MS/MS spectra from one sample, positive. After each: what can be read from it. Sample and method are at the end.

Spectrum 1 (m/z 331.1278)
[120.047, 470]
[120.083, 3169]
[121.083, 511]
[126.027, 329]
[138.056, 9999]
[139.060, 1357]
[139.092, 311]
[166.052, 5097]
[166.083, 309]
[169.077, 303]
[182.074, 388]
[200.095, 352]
C17H19N2O5+; most likely C17H18N2O5 as [M+H]+. No structure assigned. Confidence 0.83. Observed at 3.5 min.
Fragment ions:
  138.056 = C7H8NO2+
  166.052 = C8H8NO3+
Candidates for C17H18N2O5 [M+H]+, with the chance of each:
  0.12 O=C(CCCN1C(=O)C=CC1=O)NC(Cc1ccccc1)C(=O)O (in silico)
  0.88 other

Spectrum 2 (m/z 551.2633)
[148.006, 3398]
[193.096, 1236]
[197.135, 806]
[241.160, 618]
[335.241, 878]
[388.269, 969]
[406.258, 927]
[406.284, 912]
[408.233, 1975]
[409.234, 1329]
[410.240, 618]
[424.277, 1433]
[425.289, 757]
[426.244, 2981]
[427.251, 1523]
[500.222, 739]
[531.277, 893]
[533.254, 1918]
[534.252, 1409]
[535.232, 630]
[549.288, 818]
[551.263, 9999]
No annotation. Observed at 3.8 min.

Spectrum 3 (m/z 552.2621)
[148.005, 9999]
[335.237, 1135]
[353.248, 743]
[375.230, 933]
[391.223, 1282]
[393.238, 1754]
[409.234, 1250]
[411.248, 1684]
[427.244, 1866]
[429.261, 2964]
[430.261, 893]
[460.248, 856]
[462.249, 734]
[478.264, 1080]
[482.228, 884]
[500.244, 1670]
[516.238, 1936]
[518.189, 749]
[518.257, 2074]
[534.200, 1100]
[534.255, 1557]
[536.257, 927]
Tentative composition C26H43NNaO8S+. This scan alone may not settle the call. Confidence 0.71. Observed at 3.9 min.
Fragment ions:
  148.005 = C2H7NNaO3S+
  411.248 = C22H37NO4S+•
  427.244 = C24H36NaO5+
  429.261 = C24H38NaO5+
  534.255 = C26H41NNaO7S+ (loss of H2O)

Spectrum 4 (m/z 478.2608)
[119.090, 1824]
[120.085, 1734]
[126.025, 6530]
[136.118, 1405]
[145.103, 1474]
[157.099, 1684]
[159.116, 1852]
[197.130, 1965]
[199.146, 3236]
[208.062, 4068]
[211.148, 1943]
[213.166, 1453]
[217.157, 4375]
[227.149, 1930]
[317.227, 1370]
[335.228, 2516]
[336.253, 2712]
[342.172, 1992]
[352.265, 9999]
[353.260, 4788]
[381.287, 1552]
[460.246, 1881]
Tentative composition C26H40NO5S+. Confidence 0.54. Observed at 3.8 min.
Fragment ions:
  119.090 = C6H15S+
  120.085 = C5H14NS+
  159.116 = C12H15+
  208.062 = C10H10NO4+
  211.148 = C16H19+
  213.166 = C16H21+
  227.149 = C13H23OS+
  317.227 = C24H29+
  335.228 = C17H35O4S+
  336.253 = C20H34NO3+
  342.172 = C20H24NO4+
  352.265 = C24H34NO+
  353.260 = C20H35NO4+•

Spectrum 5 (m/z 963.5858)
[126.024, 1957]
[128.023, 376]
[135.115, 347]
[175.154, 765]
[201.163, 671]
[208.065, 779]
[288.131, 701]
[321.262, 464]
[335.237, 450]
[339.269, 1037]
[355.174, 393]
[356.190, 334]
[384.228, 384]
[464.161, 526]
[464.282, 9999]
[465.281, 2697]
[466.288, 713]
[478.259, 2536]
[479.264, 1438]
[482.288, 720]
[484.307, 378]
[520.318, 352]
Tentative composition C53H84N2NaO12+. Another ion of the same compound would help confirm this. Confidence 0.65. Observed at 4.8 min.
Fragment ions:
  288.131 = C9H22NO9+

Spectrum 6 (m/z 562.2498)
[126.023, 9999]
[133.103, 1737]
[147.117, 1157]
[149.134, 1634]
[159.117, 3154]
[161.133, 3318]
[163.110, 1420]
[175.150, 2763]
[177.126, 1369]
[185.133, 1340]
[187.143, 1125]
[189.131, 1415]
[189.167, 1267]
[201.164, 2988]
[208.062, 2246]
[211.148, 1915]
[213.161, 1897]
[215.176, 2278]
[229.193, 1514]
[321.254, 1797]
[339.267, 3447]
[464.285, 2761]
C26H44NO8S2+; most likely C26H45NO9S2 as [M+H-H2O]+. No structure assigned. This scan alone may not settle the call. Confidence 0.76. Observed at 4.0 min.
Fragment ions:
  126.023 = C2H8NO3S+
  133.103 = C10H13+
  147.117 = C11H15+
  149.134 = C11H17+
  159.117 = C12H15+
  161.133 = C12H17+
  185.133 = C14H17+
  189.131 = C10H21OS+
  189.167 = C11H25S+
  201.164 = C15H21+
  208.062 = C10H10NO4+
  211.148 = C16H19+
  464.285 = C26H42NO4S+ (loss of H2O4S)
Candidates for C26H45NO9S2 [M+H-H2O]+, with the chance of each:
  0.29 Taurochenodeoxycholic acid 3-sulfate, CC(CCC(=O)NCCS(=O)(=O)O)C1CCC2C3C(O)CC4CC(OS(=O)(=O)O)CCC4(C)C3CCC12C
  0.03 Taurochenodeoxycholic acid 7-sulfate, CC(CCC(=O)NCCS(=O)(=O)O)C1CCC2C3C(OS(=O)(=O)O)CC4CC(O)CCC4(C)C3CCC12C
  0.68 other

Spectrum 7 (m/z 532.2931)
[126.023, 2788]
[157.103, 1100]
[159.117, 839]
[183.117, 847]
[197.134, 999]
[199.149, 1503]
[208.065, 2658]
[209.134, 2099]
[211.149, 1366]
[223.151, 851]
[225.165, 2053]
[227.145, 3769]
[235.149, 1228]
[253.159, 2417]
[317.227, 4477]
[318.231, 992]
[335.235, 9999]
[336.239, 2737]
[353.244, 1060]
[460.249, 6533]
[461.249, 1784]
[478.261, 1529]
C26H46NO8S+; most likely C26H45NO8S as [M+H]+. No structure assigned. Confidence 0.99. Observed at 3.5 min.
Fragment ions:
  126.023 = C2H8NO3S+
  157.103 = C12H13+
  159.117 = C12H15+
  183.117 = C14H15+
  197.134 = C15H17+
  199.149 = C15H19+
  208.065 = C7H14NO4S+
  209.134 = C16H17+
  211.149 = C16H19+
  223.151 = C14H23S+
  225.165 = C17H21+
  227.145 = C16H19O+
  235.149 = C18H19+
  253.159 = C18H21O+
  317.227 = C24H29+
  460.249 = C23H40O7S+•
Candidates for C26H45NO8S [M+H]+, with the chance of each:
  0.04 CC(CCC(=O)NCCS(=O)(=O)O)C1CCC2(O)C3C(O)CC4CC(O)CC(O)C4(C)C3CCC12C
  0.03 CC(CCC(=O)NCCS(=O)(=O)O)C1CCC2C3C(O)C(O)C4CC(O)CCC4(C)C3CC(O)C12C (in silico)
  0.03 CC(CCC(=O)NCCS(=O)(=O)O)C1CCC2C3C(O)CC4CC(O)CC(O)C4(C)C3CC(O)C12C (in silico)
  0.90 other

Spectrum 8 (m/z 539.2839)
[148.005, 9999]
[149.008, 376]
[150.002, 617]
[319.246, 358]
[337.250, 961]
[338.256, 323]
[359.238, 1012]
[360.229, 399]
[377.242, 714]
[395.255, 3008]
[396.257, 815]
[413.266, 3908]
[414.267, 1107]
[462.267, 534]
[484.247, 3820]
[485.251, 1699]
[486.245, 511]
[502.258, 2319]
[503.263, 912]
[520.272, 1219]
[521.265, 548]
Tentatively Taurocholic acid, CC(CCC(=O)NCCS(=O)(=O)O)C1CCC2C3C(O)CC4CC(O)CCC4(C)C3CC(O)C12C or a related isomer (C26H45NO7S, [M+Na]+). Class: Steroids and steroid derivatives. What was isolated is the M+1 isotope of that ion. Confidence 0.67. Observed at 4.3 min.

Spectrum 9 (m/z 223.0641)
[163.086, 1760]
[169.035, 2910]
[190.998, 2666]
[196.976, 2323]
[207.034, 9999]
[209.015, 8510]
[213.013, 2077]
Likely metal adduct ion. Confidence 0.67. Observed at 4.7 min.

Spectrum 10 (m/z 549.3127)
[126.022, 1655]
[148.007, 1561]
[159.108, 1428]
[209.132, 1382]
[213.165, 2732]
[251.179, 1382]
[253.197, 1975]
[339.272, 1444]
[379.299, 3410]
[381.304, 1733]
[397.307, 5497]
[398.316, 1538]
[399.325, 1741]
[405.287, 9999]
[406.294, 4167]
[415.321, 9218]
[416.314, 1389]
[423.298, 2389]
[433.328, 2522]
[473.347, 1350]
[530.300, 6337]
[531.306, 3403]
Neutral losses: H2O to 531.306. Observed at 4.5 min.

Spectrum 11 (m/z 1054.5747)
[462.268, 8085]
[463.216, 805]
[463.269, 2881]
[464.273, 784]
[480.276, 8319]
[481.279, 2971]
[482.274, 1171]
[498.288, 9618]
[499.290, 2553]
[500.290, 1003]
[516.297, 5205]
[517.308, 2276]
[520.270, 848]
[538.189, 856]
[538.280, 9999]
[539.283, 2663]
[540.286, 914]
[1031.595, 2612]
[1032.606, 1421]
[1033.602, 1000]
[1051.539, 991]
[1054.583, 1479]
The ion is C52H90N2NaO14S2+. What was isolated is the M+1 isotope of that ion. Confidence 0.98. Observed at 4.2 min.

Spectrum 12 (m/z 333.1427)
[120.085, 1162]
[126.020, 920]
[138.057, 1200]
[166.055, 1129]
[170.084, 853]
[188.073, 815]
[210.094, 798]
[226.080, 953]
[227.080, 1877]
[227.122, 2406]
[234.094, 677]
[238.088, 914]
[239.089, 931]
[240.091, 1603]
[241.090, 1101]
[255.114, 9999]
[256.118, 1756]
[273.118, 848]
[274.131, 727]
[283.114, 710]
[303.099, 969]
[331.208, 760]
C17H21N2O5+; most likely C17H20N2O5 as [M+H]+. No structure assigned. Confidence 0.78. Observed at 3.7 min.
Fragment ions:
  126.020 = C5H4NO3+
  227.080 = C10H13NO5+•
  234.094 = C16H12NO+ (loss of CH9NO4)
  238.088 = C15H12NO2+ (loss of C2H9NO3)
  240.091 = C14H12N2O2+•
  255.114 = C15H15N2O2+ (loss of C2H6O3)
  303.099 = C15H15N2O5+ (loss of C2H6)
Candidates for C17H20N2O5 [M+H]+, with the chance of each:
  0.08 COC(=O)C1C(c2ccc(OC)cc2)c2c([nH][nH]c2=O)CC1(C)O
  0.06 COC(=O)C1C(c2cccc(OC)c2)c2c([nH][nH]c2=O)CC1(C)O
  0.86 other

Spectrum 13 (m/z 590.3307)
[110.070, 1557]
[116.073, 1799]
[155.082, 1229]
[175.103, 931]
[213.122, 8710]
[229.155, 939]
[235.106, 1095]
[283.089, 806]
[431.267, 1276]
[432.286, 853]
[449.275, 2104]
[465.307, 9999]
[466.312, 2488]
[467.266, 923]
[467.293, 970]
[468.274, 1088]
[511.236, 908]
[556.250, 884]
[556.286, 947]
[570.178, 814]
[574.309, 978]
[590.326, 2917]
Unknown. Observed at 3.5 min.

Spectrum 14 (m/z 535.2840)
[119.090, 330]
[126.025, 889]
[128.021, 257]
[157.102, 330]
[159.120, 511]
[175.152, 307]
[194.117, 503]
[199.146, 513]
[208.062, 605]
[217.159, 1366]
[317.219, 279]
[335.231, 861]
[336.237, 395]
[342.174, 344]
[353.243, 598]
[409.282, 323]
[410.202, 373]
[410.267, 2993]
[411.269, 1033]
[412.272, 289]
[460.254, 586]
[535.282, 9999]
Neutral losses: C2H5NO2 to 460.254. By mass alone: 157.102 C12H13+. Observed at 3.7 min.

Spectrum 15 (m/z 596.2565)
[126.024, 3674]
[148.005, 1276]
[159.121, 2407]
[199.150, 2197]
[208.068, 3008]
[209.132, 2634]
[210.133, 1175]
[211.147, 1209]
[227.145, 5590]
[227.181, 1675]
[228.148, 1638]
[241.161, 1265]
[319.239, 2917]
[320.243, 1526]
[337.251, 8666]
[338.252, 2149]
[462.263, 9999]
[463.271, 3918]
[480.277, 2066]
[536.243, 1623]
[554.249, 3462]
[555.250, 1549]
The ion is C26H46NO10S2+. Observed at 3.9 min.

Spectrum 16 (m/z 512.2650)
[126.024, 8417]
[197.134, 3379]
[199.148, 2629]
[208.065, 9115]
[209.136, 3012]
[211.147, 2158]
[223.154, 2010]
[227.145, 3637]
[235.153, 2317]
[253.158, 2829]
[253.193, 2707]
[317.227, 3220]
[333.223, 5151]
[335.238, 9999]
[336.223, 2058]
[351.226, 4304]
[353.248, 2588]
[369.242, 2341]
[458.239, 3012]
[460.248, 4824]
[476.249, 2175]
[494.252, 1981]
Tentative composition C26H42NO7S+. Confidence 0.86. Observed at 3.9 min.
Fragment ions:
  197.134 = C15H17+
  199.148 = C15H19+
  208.065 = C7H14NO4S+
  209.136 = C13H21S+
  227.145 = C16H19O+
  235.153 = C15H23S+
  317.227 = C24H29+
  333.223 = C24H29O+
  335.238 = C24H31O+
  336.223 = C16H34NO4S+
  353.248 = C24H33O2+
  369.242 = C24H33O3+
  458.239 = C26H36NO4S+ (loss of 3 H2O)
  460.248 = C23H40O7S+•
  476.249 = C26H38NO5S+ (loss of 2 H2O)

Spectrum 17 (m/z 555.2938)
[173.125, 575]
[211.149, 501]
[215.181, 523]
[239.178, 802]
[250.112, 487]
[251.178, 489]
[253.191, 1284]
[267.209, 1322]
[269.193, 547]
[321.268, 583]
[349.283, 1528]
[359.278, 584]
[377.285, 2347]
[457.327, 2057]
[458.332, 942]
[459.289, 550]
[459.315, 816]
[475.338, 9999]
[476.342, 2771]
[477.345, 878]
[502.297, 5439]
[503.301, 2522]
C27H48NaO8S+; most likely C27H48O8S as [M+Na]+. No structure assigned. Confidence 0.85. Observed at 4.8 min.
Fragment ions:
  215.181 = C16H23+
  459.289 = C26H44NaO3S+ (loss of CH4O5)
  475.338 = C27H48NaO5+ (loss of SO3)

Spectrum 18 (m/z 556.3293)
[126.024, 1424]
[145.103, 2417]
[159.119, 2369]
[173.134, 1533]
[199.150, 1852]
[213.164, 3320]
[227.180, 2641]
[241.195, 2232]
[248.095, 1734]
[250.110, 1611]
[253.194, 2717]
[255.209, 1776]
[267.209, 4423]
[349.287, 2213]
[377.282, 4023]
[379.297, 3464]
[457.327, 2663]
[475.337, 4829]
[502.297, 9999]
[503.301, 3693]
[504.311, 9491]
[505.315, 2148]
[M+H-H2O]+ of C29H51NO8S; probably CC(CCC(O)C(C)C(=O)NCCS(=O)(=O)O)C1CCC2C3C(O)CC4CC(O)CCC4(C)C3CC(O)C12C or a near isomer. Confidence 0.71. Observed at 4.8 min.
Fragment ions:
  145.103 = C11H13+
  173.134 = C13H17+
  199.150 = C15H19+
  213.164 = C16H21+
  227.180 = C17H23+
  241.195 = C18H25+
  248.095 = C10H18NO4S+
  250.110 = C10H20NO4S+

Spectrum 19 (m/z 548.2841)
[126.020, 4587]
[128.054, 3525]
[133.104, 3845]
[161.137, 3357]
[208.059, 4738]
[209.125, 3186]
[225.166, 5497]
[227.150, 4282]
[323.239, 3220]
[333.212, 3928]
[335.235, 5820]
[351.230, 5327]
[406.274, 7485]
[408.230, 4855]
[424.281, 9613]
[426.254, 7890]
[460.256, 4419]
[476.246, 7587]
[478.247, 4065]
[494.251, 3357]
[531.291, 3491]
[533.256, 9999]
Tentative composition C26H46NO9S+. This scan alone may not settle the call. Confidence 0.71. Observed at 3.8 min.
Fragment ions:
  126.020 = C5H4NO3+
  128.054 = C6H10NS+
  133.104 = C7H17S+
  161.137 = C9H21S+
  209.125 = C12H19NS+•
  225.166 = C17H21+
  323.239 = C23H31O+
  333.212 = C17H33O4S+
  424.281 = C24H40O6+•
  426.254 = C19H40NO7S+
  478.247 = C22H40NO8S+ (loss of C4H6O)
  531.291 = C26H45NO8S+•

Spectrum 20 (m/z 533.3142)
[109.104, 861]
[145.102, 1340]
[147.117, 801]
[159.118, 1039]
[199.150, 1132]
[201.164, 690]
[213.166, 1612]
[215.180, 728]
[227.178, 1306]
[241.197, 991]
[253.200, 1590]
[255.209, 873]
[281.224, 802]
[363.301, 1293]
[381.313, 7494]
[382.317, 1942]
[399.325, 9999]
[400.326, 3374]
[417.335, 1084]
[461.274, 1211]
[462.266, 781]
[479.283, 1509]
The ion is C27H49O8S+. This scan alone may not settle the call. Much of the strong signal is not assigned to this ion. Observed at 4.8 min.

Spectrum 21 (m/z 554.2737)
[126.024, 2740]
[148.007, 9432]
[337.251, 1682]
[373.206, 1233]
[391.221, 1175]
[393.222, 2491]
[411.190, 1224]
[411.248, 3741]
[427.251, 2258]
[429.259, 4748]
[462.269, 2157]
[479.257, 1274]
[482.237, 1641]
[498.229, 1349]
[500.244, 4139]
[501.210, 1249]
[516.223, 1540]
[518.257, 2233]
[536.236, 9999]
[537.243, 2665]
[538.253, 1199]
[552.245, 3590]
C26H45NNaO8S+; most likely C26H45NO8S as [M+Na]+. No structure assigned. Confidence 0.98. Observed at 3.9 min.
Fragment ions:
  148.007 = C4H6NO3S+
  337.251 = C22H34NaO+
  411.190 = C18H30NNaO8+•
  411.248 = C22H37NO4S+•
  429.259 = C22H39NO5S+•
Candidates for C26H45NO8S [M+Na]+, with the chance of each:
  0.07 CC(CCC(=O)NCCS(=O)(=O)O)C1CCC2C3C(O)C(O)C4CC(O)CCC4(C)C3CC(O)C12C (in silico)
  0.04 CC(CCC(=O)NCCS(=O)(=O)O)C1CCC2C3C(O)CC4C(O)C(O)CCC4(C)C3CC(O)C12C
  0.89 other

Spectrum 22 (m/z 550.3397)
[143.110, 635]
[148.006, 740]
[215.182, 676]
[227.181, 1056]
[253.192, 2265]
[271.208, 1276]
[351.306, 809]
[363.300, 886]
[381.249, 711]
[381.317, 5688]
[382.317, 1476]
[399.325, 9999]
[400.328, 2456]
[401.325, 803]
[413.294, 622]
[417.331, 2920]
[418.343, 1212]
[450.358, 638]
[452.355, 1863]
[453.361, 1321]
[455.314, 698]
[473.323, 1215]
The ion is C27H52NO8S+. Observed at 4.7 min.

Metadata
Source given for the study: animalia
Instrument: maXis
Preparation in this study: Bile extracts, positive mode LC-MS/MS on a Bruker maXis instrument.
Method: positive mode LC-MS/MS, maXis
Material: bile
Title: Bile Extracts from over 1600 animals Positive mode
